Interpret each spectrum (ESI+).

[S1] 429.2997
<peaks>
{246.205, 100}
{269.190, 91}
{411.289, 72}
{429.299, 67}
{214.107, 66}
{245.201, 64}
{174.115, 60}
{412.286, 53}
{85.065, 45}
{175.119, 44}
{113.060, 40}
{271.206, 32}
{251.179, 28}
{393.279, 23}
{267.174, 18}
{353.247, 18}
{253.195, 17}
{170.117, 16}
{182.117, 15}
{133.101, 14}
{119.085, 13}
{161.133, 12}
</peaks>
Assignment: Composition C27H41O4+; not identified further. It comes off at 367 s.

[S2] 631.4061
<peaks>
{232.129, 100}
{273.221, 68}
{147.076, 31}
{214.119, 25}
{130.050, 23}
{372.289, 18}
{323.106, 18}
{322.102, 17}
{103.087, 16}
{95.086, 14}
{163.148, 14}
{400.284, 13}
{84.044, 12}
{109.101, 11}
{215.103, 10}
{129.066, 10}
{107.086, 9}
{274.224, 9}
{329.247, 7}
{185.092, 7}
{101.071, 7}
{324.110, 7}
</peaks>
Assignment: Best ion formula, uncertain: C34H55N4O7+. It comes off at 369 s.

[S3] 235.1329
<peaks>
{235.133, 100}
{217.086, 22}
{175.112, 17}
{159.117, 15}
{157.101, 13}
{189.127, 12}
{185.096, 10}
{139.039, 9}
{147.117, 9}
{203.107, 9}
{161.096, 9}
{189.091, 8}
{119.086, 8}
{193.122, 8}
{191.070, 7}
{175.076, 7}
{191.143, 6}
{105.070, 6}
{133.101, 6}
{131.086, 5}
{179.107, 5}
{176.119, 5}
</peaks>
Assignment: C14H19O3+; most likely C14H18O3 as [M+H]+. No structure assigned. It comes off at 357 s.
Structure candidates for C14H18O3 [M+H]+, most likely first: Phomenin B, CC=C(C)C=C(C)c1cc(OC)c(C)c(=O)o1 (0.28); CC=C(C)C=C(C)c1oc(=O)cc(OC)c1C (0.14); CCC=C(C)C=Cc1cc(OC)c(C)c(=O)o1 (0.04); not listed (0.54)

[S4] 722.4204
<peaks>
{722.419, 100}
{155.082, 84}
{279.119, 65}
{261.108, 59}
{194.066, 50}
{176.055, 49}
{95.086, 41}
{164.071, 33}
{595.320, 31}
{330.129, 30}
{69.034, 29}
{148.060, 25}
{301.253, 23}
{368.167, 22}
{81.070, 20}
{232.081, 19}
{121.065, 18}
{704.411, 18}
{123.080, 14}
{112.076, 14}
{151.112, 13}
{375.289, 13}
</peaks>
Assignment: C35H61N3NaO11+; most likely C35H61N3O11 as [M+Na]+. No structure assigned. Another ion of the same compound would help confirm this. It comes off at 387 s.

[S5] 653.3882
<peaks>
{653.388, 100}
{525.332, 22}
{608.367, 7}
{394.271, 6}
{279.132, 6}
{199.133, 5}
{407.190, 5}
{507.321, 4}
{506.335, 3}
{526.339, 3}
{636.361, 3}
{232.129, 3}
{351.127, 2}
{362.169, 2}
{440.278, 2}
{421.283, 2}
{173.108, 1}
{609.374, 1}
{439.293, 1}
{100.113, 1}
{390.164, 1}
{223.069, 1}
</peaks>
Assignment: Best ion formula, uncertain: C34H54N4NaO7+. It comes off at 370 s.

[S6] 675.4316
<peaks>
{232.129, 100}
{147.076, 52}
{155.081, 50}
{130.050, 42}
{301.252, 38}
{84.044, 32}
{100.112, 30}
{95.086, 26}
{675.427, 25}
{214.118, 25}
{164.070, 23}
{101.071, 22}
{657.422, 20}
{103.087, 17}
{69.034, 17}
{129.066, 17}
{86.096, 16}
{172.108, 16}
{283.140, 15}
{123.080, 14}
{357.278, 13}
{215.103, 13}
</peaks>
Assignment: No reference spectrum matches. Candidate ion formulas, none certain: C36H59N4O8+ 0.34. Neutral losses: H2O to 657.422. Low-mass fragments fit 155.081 C7H11N2O2+, 147.076 C5H11N2O3+, 130.050 C5H8NO3+, 100.112 C6H14N+, 84.044 C4H6NO+. It comes off at 364 s.

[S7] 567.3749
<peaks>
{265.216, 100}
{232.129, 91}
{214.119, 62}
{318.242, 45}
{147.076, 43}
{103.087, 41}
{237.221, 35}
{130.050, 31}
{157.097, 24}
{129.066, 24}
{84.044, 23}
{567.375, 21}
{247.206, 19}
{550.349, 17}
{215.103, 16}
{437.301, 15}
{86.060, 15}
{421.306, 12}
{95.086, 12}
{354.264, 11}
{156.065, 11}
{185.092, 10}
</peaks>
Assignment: C29H51N4O7+; most likely C29H50N4O7 as [M+H]+. No structure assigned. It comes off at 356 s.

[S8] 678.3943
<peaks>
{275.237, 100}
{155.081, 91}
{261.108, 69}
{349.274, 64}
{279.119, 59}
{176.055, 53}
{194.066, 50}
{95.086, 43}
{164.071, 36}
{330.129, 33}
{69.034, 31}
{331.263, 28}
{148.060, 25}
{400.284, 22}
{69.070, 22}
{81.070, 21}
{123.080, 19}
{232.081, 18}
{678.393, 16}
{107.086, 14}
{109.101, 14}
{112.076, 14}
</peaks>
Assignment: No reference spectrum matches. Candidate ion formulas, none certain: C33H57N3NaO10+ 0.15. Low-mass fragments fit 155.081 C7H11N2O2+, 95.086 C7H11+, 81.070 C6H9+, 69.070 C5H9+, 69.034 C4H5O+. It comes off at 375 s.

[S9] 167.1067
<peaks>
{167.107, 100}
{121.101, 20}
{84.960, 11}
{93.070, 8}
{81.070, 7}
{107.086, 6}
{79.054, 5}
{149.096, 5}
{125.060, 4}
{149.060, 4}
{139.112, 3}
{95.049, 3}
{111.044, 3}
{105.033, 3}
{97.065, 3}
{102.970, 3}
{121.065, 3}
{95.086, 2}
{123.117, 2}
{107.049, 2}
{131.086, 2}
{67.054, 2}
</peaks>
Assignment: C10H15O2+; most likely C10H14O2 as [M+H]+. No structure assigned. It comes off at 350 s.
Structure candidates for C10H14O2 [M+H]+, most likely first: Perillic acid, C=C(C)C1CC=C(C(=O)O)CC1 (0.20); myrtenic acid, CC1(C)C2CC=C(C(=O)O)C1C2 (0.06); not listed (0.74)

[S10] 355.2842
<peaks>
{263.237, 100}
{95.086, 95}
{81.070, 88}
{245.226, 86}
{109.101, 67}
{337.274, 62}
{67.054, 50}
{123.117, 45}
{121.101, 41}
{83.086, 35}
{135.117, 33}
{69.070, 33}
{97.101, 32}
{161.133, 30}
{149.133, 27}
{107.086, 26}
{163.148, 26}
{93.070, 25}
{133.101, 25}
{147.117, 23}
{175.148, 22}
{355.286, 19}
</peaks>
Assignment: C21H39O4+; most likely C21H38O4 as [M+H]+. No structure assigned. It comes off at 371 s.

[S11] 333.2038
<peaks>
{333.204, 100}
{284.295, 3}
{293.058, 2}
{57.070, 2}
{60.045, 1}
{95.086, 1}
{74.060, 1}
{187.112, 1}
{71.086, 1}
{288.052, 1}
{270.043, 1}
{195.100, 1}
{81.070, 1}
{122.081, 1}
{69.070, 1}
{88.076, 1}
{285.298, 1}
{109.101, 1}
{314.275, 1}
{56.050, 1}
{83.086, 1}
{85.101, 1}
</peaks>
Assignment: Best ion formula, uncertain: C18H30NaO4+. This scan alone may not settle the call. It comes off at 383 s.

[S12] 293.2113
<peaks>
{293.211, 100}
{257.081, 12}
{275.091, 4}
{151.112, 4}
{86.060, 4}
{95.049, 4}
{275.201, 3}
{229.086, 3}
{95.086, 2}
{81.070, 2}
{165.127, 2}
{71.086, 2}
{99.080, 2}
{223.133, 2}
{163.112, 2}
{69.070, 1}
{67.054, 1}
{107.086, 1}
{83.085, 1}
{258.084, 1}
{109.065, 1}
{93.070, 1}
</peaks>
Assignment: Composition C18H29O3+; not identified further. It comes off at 371 s.

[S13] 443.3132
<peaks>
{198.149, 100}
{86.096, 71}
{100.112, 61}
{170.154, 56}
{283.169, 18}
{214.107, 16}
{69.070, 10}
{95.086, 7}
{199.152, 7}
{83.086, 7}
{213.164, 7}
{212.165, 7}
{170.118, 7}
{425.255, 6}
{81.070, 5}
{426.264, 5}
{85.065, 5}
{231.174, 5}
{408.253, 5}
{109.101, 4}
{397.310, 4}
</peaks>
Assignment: Best ion formula, uncertain: C24H39N6O2+. It comes off at 365 s.

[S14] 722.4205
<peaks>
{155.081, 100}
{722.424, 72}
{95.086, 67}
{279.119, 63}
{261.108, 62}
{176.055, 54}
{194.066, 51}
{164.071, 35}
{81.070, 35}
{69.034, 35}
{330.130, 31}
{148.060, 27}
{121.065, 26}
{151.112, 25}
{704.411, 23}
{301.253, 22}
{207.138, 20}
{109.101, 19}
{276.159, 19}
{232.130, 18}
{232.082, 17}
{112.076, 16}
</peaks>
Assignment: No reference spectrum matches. No confident formula. Neutral losses: H2O to 704.411. Low-mass fragments fit 155.081 C7H11N2O2+, 121.065 C8H9O+, 95.086 C7H11+, 81.070 C6H9+, 69.034 C4H5O+. It comes off at 376 s.

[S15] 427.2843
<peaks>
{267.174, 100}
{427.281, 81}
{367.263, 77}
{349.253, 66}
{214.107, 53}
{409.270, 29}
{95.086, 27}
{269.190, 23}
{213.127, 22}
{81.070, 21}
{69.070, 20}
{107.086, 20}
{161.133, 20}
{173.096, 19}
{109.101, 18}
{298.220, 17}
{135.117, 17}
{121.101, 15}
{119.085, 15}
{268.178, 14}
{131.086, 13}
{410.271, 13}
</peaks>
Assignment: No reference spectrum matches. Candidate ion formulas, none certain: C27H39O4+ 0.90. Neutral losses: C2H4O2 to 367.263. Low-mass fragments fit 161.133 C12H17+, 107.086 C8H11+, 95.086 C7H11+, 81.070 C6H9+, 69.070 C5H9+. It comes off at 394 s.

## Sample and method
Source: Alternaria
Instrument: Q Exactive
Study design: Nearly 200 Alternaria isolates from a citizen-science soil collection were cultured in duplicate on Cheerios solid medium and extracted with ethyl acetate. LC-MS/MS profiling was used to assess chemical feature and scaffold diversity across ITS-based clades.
Time: 3 weeks
Method: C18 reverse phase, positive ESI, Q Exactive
Extract: ethyl acetate
Material: fungal culture extract
Title: Chemical and Genetic Fungal Diversity
